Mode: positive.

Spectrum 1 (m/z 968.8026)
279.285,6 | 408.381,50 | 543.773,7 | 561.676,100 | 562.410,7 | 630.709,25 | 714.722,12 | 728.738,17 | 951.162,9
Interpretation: Best ion formula, uncertain: C57H111NO8P+. A better scan would help confirm this. Retention time: 67.5 min.

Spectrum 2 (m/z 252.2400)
98.097,4 "C6H12N+" | 138.128,6 "C9H16N+" | 140.144,100 "C9H18N+" | 153.139,48 "C9H17N2+ (C6H13N lost)" | 155.154,4 "C9H19N2+ (C6H11N lost)" | 180.175,11 "C12H22N+ (C3H8N2 lost)" | 195.186,16 "C12H23N2+ (C3H7N lost)"
Interpretation: Likely formula C15H29N3 ([M+H]+, ion C15H30N3+). Confidence 0.76. Retention time: 66.8 min.

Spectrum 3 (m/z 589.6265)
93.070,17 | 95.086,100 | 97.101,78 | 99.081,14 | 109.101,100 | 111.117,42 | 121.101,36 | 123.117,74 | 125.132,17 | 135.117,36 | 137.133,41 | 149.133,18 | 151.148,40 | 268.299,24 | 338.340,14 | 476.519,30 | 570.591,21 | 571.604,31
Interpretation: Ranked ion formulas (unconfirmed): C41H81O+, score 0.53. Top candidate: [M+H]+ of C41H80O. If C41H81O+: fragments: 151.148 C11H19+, 149.133 C11H17+, 137.133 C10H17+, 135.117 C10H15+, 125.132 C9H17+, 123.117 C9H15+, 121.101 C9H13+, 111.117 C8H15+, 109.101 C8H13+, 99.081 C6H11O+, 97.101 C7H13+, 95.086 C7H11+, 93.070 C7H9+. Retention time: 66.6 min.

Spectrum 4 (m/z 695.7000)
95.086,14 "C7H11+" | 97.101,14 "C7H13+" | 146.154,16 "C8H20NO+" | 296.331,36 "C20H42N+" | 300.326,51 "C19H42NO+" | 323.331,14 "C22H43O+" | 339.325,35 "C22H43O2+" | 352.393,89 "C24H50N+" | 353.397,28 | 356.389,37 "C23H50NO+" | 357.393,15 | 382.402,15 | 527.368,14 | 550.591,46 "C37H76NO+" | 583.425,33 | 639.490,100 | 676.737,35 | 677.743,41
Interpretation: Best ion formula, uncertain: C44H91N2O3+. Another ion of the same compound would help confirm this. Confidence 0.62. Retention time: 67.0 min.

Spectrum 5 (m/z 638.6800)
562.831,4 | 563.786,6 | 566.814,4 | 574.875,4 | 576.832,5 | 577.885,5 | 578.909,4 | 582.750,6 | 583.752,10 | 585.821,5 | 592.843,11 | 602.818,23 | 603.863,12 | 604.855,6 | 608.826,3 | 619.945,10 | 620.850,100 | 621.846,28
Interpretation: Best ion formula, uncertain: C42H88NO2+. A better scan would help confirm this. Retention time: 67.1 min.

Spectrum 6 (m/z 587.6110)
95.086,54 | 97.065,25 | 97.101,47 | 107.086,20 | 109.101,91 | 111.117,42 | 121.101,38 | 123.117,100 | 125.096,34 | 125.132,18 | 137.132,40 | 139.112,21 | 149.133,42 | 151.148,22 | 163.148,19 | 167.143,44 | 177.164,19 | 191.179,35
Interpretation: Ranked ion formulas (unconfirmed): C41H79O+, score 0.78. If C41H79O+: main product ions: 191.179 C14H23+, 177.164 C13H21+, 167.143 C11H19O+, 163.148 C12H19+, 151.148 C11H19+, 149.133 C11H17+, 139.112 C9H15O+, 137.132 C10H17+, 125.132 C9H17+, 125.096 C8H13O+, 123.117 C9H15+, 121.101 C9H13+, 111.117 C8H15+, 109.101 C8H13+, 107.086 C8H11+, 97.101 C7H13+, 97.065 C6H9O+, 95.086 C7H11+. Retention time: 66.9 min.

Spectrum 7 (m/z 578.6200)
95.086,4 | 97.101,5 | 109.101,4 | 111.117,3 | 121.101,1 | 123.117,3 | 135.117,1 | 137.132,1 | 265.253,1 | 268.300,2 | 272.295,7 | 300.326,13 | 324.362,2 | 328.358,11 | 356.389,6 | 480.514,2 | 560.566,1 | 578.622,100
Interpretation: Fragments with one fitting formula: 137.132 C10H17+, 135.117 C10H15+, 123.117 C9H15+, 121.101 C9H13+, 111.117 C8H15+, 109.101 C8H13+, 97.101 C7H13+, 95.086 C7H11+. Ranked ion formulas (unconfirmed): C39H80NO+, score 0.15. Retention time: 67.2 min.

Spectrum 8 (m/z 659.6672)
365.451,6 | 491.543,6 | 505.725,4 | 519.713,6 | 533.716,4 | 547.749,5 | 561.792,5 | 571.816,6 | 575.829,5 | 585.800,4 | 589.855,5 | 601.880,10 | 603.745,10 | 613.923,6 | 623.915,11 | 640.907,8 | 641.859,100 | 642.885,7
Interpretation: Likely inorganic or metal-containing ion. Confidence 0.65. Retention time: 67.8 min.

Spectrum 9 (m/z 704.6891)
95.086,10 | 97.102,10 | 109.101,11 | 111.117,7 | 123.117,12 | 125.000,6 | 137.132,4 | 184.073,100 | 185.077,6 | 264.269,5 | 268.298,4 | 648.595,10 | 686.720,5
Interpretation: Fragments with one fitting formula: 123.117 C9H15+, 111.117 C8H15+, 109.101 C8H13+, 97.102 C7H13+, 95.086 C7H11+. Retention time: 67.5 min.

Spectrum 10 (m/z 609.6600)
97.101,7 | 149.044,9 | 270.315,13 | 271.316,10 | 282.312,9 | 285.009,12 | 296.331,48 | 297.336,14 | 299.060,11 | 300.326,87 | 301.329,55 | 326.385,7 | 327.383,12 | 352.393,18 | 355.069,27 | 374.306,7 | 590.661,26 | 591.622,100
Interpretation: Likely inorganic or metal-containing ion. A better scan would help confirm this. Confidence 0.78. Retention time: 67.8 min.

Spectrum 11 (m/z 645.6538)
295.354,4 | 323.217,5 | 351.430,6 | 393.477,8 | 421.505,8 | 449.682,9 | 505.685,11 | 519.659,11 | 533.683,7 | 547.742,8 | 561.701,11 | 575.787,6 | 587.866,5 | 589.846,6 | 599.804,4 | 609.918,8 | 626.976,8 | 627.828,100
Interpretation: Likely inorganic or metal-containing ion. Confidence 0.65. Retention time: 67.6 min.

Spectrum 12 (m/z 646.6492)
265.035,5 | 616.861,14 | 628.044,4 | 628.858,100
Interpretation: Best ion formula, uncertain: C43H84NO2+. A better scan would help confirm this. Much of the strong signal is not assigned to this ion. Retention time: 66.8 min.

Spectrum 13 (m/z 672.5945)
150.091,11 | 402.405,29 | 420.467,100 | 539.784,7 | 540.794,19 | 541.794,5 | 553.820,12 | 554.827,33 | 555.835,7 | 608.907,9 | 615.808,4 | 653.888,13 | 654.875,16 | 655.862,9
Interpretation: Likely inorganic or metal-containing ion. Confidence 0.65. Retention time: 67.3 min.

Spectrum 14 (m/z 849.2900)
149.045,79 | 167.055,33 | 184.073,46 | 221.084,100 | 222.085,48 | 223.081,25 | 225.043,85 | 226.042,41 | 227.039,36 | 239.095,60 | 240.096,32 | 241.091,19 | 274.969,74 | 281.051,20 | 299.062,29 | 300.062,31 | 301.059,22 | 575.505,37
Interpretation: No confident match or formula. Retention time: 66.7 min.

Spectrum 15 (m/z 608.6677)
253.253,3 "C17H33O+" | 267.269,2 "C18H35O+" | 268.300,1 "C18H38N+" | 284.295,1 "C18H38NO+" | 285.298,1 | 296.331,2 "C20H42N+" | 309.316,1 "C21H41O+" | 323.331,3 "C22H43O+" | 324.363,1 "C22H46N+" | 341.361,1 | 352.394,2 "C24H50N+" | 356.389,1 "C23H50NO+" | 562.592,1 | 578.624,1 "C39H80NO+ (C2H6 lost)" | 590.612,3 | 590.689,1 | 591.664,1 | 608.671,100 "C41H86NO+ precursor"
Interpretation: Best ion formula, uncertain: C41H86NO+. Confidence 0.83. Retention time: 66.6 min.

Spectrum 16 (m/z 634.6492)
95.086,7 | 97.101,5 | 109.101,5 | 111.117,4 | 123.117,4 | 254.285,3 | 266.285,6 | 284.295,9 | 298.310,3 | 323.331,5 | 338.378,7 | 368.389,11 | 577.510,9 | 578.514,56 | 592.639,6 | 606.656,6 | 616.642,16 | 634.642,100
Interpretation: Mass differences fit H2O to 616.642, C2H2O to 592.639. Fragments with one fitting formula: 123.117 C9H15+, 111.117 C8H15+, 109.101 C8H13+, 97.101 C7H13+, 95.086 C7H11+. Retention time: 67.0 min.

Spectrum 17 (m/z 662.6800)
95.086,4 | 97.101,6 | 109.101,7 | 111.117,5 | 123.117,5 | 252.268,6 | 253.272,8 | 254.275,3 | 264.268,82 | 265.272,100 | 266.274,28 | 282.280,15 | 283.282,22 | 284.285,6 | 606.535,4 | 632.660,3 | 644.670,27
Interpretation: Best ion formula, uncertain: C44H88NO2+. Retention time: 67.6 min.

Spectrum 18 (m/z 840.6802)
95.086,5 "C7H11+" | 97.101,4 "C7H13+" | 109.101,4 | 184.073,23 "C5H15NO4P+" | 207.998,3 | 292.300,7 "C20H38N+" | 377.377,7 "C26H49O+" | 390.276,18 "C20H41NO4P+" | 451.415,100 "C29H55O3+"
Interpretation: Tentatively the lipid PE O-44:3 (C49H94NO7P, [M+H]+). Confidence 0.56. Retention time: 67.2 min.

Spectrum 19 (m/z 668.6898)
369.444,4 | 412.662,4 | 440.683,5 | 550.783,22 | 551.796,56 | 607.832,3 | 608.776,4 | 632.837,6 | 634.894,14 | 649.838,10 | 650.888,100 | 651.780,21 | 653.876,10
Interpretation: Likely inorganic or metal-containing ion. Confidence 0.65. Retention time: 66.9 min.

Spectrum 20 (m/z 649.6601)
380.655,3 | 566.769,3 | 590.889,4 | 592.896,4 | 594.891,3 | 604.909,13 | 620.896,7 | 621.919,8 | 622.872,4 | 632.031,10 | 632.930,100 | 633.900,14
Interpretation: Likely inorganic or metal-containing ion. Confidence 0.65. Retention time: 67.3 min.

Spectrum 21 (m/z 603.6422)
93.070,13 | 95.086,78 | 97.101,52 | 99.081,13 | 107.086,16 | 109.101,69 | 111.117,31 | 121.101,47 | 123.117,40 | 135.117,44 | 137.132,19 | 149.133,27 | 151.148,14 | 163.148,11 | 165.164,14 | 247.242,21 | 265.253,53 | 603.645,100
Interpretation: Ranked ion formulas (unconfirmed): C42H83O+, score 0.76. Top candidate: [M+H]+ of C42H82O. If C42H83O+: peaks explained: 265.253 C18H33O+, 247.242 C18H31+, 165.164 C12H21+, 163.148 C12H19+, 151.148 C11H19+, 149.133 C11H17+, 137.132 C10H17+, 135.117 C10H15+, 123.117 C9H15+, 121.101 C9H13+, 111.117 C8H15+, 109.101 C8H13+, 107.086 C8H11+, 99.081 C6H11O+, 97.101 C7H13+, 95.086 C7H11+, 93.070 C7H9+. Retention time: 67.3 min.

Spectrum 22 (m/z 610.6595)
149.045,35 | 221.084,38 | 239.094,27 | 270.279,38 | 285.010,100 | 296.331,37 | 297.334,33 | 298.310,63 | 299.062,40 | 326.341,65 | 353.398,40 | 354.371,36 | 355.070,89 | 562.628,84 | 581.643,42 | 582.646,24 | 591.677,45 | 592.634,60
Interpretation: No confident match or formula. Retention time: 67.4 min.

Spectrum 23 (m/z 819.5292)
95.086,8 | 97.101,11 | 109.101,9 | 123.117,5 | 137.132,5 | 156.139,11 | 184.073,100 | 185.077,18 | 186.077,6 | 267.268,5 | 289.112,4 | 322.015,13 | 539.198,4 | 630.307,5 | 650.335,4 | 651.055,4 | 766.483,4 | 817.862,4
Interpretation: Fragments with one fitting formula: 156.139 C9H18NO+, 137.132 C10H17+, 123.117 C9H15+, 109.101 C8H13+, 97.101 C7H13+, 95.086 C7H11+. Retention time: 67.1 min.

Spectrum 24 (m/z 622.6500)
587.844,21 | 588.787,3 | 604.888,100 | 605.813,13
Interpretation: Likely inorganic or metal-containing ion. Confidence 0.65. Retention time: 66.7 min.

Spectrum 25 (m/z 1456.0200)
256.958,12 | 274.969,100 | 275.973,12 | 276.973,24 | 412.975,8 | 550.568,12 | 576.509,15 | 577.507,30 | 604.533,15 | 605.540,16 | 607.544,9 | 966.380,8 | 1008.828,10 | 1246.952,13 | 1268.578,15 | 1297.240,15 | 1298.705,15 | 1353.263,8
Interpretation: Best ion formula, uncertain: C81H149O17P2+. Another ion of the same compound would help confirm this. Retention time: 67.1 min.

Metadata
Source: Homo sapiens
Instrument: LTQ Orbitrap Velos
Sample metadata: time: 12 h; material: primary human airway epithelial cells; method: lipidomics LC-MS/MS positive mode, HSS T3 column, LTQ Orbitrap Velos; treatment: icMERS-CoV infection
Dataset: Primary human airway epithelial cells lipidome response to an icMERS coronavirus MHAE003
